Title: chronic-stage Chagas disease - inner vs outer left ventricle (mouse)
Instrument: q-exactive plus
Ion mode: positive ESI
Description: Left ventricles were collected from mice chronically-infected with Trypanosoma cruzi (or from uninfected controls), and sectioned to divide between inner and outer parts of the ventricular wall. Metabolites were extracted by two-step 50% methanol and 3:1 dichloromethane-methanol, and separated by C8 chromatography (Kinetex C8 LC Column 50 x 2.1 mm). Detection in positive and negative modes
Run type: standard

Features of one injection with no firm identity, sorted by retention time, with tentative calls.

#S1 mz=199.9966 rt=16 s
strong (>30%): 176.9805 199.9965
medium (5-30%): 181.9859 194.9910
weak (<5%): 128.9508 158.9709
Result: Likely inorganic or metal-containing ion. Confidence 0.80.

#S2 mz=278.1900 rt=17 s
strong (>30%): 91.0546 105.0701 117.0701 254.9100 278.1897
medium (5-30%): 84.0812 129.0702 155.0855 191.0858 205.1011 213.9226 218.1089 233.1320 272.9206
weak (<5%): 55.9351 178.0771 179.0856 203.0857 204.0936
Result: The ion is C20H24N+. Likely class: Dibenzocycloheptenes. Confidence 1.00.
Peak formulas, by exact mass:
  84.0812: C5H10N+ loss of C15H14
  91.0546: C7H7+ loss of C13H17N
  105.0701: C8H9+ loss of C12H15N
  117.0701: C9H9+ loss of C11H15N
  129.0702: C10H9+ loss of C10H15N
  155.0855: C12H11+ loss of C8H13N
  179.0856: C14H11+ loss of C6H13N
  191.0858: C15H11+ loss of C5H13N
  205.1011: C16H13+ loss of C4H11N
  218.1089: C17H14+•
  233.1320: C18H17+ loss of C2H7N
  278.1897: precursor

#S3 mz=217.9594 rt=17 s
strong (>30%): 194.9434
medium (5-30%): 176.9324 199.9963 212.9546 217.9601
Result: Likely inorganic or metal-containing ion. Confidence 0.80.

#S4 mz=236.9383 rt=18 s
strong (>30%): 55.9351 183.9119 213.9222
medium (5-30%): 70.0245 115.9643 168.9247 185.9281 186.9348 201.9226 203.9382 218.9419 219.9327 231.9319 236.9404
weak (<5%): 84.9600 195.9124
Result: Likely inorganic or metal-containing ion. Confidence 0.80.

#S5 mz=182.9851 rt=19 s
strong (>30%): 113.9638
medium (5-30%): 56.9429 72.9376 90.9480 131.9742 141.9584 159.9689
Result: Likely inorganic or metal-containing ion. Confidence 0.80.

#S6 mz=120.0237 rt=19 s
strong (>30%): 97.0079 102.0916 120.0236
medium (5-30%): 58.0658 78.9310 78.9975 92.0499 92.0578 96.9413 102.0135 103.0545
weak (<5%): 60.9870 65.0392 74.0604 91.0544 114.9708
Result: Mass differences fit H2O to 102.0135.

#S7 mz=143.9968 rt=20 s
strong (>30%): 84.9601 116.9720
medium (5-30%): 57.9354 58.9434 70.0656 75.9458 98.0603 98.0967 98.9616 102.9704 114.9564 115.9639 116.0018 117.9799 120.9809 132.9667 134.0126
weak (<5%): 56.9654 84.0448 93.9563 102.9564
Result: Likely inorganic or metal-containing ion. Confidence 0.80.

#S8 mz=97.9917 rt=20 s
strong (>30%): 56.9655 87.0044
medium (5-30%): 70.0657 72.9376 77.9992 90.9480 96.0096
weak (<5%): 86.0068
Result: Likely inorganic or metal-containing ion. Confidence 0.80.

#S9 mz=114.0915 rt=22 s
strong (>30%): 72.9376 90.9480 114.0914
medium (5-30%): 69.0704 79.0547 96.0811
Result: Best ion formula, uncertain: C6H12NO+. Much of the strong signal is not assigned to this ion.

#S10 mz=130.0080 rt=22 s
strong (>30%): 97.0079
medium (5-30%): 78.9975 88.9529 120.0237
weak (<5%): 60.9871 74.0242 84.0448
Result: Likely aluminium adduct ion: AlC3H5NO3+. Confidence 0.52.

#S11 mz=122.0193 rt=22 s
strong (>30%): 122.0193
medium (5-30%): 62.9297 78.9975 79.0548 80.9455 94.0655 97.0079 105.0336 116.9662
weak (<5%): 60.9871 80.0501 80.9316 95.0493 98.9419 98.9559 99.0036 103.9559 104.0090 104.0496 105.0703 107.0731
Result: No confident match or formula.

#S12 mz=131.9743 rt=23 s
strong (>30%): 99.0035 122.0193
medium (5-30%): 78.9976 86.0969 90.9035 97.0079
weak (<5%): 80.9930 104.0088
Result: Likely inorganic or metal-containing ion. This scan alone may not settle the call. Confidence 0.72.

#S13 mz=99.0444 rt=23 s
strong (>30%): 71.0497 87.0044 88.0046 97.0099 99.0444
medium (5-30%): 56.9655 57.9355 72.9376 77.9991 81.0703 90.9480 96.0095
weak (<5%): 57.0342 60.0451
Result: Best ion formula, uncertain: C5H7O2+.

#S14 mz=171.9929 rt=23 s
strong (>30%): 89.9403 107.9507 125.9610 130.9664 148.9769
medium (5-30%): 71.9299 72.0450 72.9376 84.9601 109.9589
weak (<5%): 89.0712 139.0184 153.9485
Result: Likely inorganic or metal-containing ion. Confidence 0.80.

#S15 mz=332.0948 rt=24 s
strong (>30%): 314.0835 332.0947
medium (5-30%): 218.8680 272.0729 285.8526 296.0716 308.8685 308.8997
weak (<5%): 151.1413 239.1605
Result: The ion is C11H19NNaO9+. This scan alone may not settle the call.
